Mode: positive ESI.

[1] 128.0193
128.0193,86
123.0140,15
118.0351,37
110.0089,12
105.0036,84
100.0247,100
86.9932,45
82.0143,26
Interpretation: Reads as magnesium adduct ion (MgC3H6NO3+). (p = 0.73). RT = 0.9 min

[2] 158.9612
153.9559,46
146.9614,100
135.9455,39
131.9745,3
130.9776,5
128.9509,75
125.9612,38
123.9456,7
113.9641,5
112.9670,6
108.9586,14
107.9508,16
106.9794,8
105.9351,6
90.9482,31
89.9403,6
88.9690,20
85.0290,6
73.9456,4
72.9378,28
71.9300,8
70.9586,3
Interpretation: Likely inorganic or metal-containing ion. (p = 0.80). RT = 0.6 min

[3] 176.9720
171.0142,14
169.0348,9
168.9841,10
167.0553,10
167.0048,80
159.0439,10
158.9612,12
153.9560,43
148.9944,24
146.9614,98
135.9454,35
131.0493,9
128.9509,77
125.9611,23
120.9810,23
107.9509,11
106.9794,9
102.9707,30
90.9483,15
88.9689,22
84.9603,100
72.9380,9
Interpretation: Likely inorganic or metal-containing ion. (p = 0.80). RT = 0.8 min

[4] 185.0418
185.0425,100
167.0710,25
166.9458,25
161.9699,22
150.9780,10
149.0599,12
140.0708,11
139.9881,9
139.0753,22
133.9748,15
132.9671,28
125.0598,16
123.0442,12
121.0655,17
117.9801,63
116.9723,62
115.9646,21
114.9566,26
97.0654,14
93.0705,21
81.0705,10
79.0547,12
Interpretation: Tentative composition C6H10NaO5+. This scan alone may not settle the call. Some main peaks are unassigned, so the spectrum may be mixed. RT = 0.6 min

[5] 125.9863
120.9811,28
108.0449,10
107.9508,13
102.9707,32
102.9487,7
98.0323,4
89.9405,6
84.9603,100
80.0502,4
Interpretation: Reads as calcium adduct ion (CaC3H4NO2+). (p = 0.65). RT = 0.7 min

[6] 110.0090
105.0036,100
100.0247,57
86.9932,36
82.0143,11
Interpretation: Reads as magnesium adduct ion (MgC3H4NO2+). (p = 0.96). RT = 0.9 min

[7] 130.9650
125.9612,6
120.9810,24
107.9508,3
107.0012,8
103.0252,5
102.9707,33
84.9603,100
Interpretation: Likely inorganic or metal-containing ion. (p = 0.80). RT = 0.9 min

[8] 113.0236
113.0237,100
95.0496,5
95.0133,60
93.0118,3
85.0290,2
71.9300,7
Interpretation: Likely 2-Furoic acid, O=C(O)c1ccco1 (C5H4O3, [M+H]+). Class: Furans. (p = 0.82). RT = 0.7 min.
Chance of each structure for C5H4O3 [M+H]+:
2-Furoic acid, O=C(O)c1ccco1 0.82
3-Furoic acid, O=C(O)c1ccoc1 0.03
not listed 0.15
Assigned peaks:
95.0133 C5H3O2+ (loss of H2O)
113.0237 precursor

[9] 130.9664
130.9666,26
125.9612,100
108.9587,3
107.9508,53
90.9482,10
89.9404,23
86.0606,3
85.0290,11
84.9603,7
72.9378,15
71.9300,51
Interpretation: Likely inorganic or metal-containing ion. (p = 0.80). RT = 0.6 min

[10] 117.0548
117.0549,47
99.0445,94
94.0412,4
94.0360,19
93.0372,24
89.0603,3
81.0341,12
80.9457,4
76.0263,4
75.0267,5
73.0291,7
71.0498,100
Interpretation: Ion C5H9O3+, likely [M+H]+ of C5H8O3; structure open. (p = 0.86). RT = 0.6 min.
Assigned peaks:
71.0498 C4H7O+ (loss of CH2O2)
73.0291 C3H5O2+ (loss of C2H4O)
81.0341 C5H5O+ (loss of 2 H2O)
99.0445 C5H7O2+ (loss of H2O)
117.0549 precursor

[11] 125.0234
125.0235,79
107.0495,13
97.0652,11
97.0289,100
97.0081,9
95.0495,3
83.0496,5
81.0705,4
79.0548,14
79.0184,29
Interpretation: Tentative composition C6H5O3+. (p = 0.79). RT = 0.7 min.
Chance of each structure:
O=C1C=CC(O)=CC1=O as [M+H]+ (in silico) 0.08
2,5-Furandicarboxaldehyde, O=Cc1ccc(C=O)o1 as [M+H]+ 0.06
cis,cis-muconic acid, O=C(O)C=CC=CC(=O)O as [M+H-H2O]+ 0.05
2-(5-oxofuran-2-ylidene)acetaldehyde, O=CC=C1C=CC(=O)O1 as [M+H]+ 0.03
not listed 0.78
Assigned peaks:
79.0184 C5H3O+ (loss of CH2O2)
97.0289 C5H5O2+ (loss of CO)
125.0235 precursor

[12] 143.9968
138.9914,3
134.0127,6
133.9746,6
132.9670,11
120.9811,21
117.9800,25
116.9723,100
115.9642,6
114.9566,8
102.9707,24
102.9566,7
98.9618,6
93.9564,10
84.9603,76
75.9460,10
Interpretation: Likely inorganic or metal-containing ion. (p = 0.80). RT = 0.8 min

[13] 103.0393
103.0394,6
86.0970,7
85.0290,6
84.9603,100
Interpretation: Ion C4H7O3+, likely [M+H]+ of C4H6O3; structure open. Some main peaks are unassigned, so the spectrum may be mixed. RT = 0.8 min

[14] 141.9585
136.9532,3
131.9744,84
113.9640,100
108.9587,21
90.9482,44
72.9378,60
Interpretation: Likely inorganic or metal-containing ion. (p = 0.80). RT = 0.6 min

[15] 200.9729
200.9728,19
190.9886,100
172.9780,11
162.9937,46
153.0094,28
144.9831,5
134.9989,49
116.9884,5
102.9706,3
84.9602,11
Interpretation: Reads as calcium adduct ion (CaC8H3NO3+). (p = 0.88). RT = 0.9 min

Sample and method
Species named by the depositors: Streptomyces
Acquired on: Q Exactive
Data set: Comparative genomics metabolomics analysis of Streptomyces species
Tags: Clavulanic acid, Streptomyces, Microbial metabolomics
